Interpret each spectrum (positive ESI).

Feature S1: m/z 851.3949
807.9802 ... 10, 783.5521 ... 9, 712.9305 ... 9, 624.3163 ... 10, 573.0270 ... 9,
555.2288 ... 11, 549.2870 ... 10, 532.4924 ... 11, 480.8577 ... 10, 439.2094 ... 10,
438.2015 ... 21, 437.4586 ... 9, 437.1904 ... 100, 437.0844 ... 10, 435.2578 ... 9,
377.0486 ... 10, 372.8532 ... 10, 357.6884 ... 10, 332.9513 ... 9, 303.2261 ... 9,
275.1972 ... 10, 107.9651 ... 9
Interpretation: Tentative composition C48H60NaO12+. This scan alone may not settle the call. tR 373 s.
Annotated peaks: 275.1972: C16H28NaO2+

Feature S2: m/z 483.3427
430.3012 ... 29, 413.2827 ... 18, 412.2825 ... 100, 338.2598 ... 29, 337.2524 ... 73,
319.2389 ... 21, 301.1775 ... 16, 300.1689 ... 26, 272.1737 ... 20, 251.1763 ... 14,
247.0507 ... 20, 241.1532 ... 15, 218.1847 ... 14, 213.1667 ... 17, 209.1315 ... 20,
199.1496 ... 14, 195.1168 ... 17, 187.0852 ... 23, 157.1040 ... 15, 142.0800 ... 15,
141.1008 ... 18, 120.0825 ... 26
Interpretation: Likely glycocholic acid, CC(CCC(=O)NCC(=O)O)C1CCC2C3C(O)CC4CC(O)CCC4(C)C3CC(O)C12C or a close isomer (C26H43NO6, [M+NH4]+). tR 307 s.
Annotated peaks: 141.1008: C7H13N2O+ | 187.0852: C11H11N2O+ | 195.1168: C15H15+ | 209.1315: C16H17+ | 241.1532: C12H21N2O3+ | 251.1763: C14H23N2O2+ | 300.1689: C14H24N2O5+• | 301.1775: C14H25N2O5+ | 319.2389: C19H31N2O2+ | 337.2524: C24H33O+ | 338.2598: C24H34O+• | 412.2825: C26H38NO3+ (loss of H9NO3)
Chance of each structure for C26H43NO6 [M+NH4]+: CC(CCC(=O)NCC(=O)O)C1CCC2C3CC(O)C4CC(O)CCC4(C)C3CC(O)C12C, p=0.04 | CC(CCC(=O)NCC(=O)O)C1CCC2C3CC(O)C4C(O)CCCC4(C)C3CC(O)C12C, p=0.04 | glycocholic acid, CC(CCC(=O)NCC(=O)O)C1CCC2C3C(O)CC4CC(O)CCC4(C)C3CC(O)C12C, p=0.03 | something else, p=0.89

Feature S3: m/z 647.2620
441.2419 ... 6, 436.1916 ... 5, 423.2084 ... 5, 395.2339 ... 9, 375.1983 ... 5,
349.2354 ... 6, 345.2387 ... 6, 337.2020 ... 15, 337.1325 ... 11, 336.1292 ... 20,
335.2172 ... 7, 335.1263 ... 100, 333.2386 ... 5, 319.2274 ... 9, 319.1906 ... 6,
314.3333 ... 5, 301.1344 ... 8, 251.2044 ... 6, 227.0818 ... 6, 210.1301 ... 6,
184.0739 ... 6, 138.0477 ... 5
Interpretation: Tentative composition C38H40NaO8+. tR 445 s.
Annotated peaks: 319.1906: C19H27O4+ | 319.2274: C20H31O3+ | 337.2020: C19H29O5+

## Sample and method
Sample origin: Pseudomonas aeruginosa
Instrument: maXis
Treatment: no bicarbonate (control)
Strain: PACF08
Data set: Bicarbonate and Pseudomonas 3D
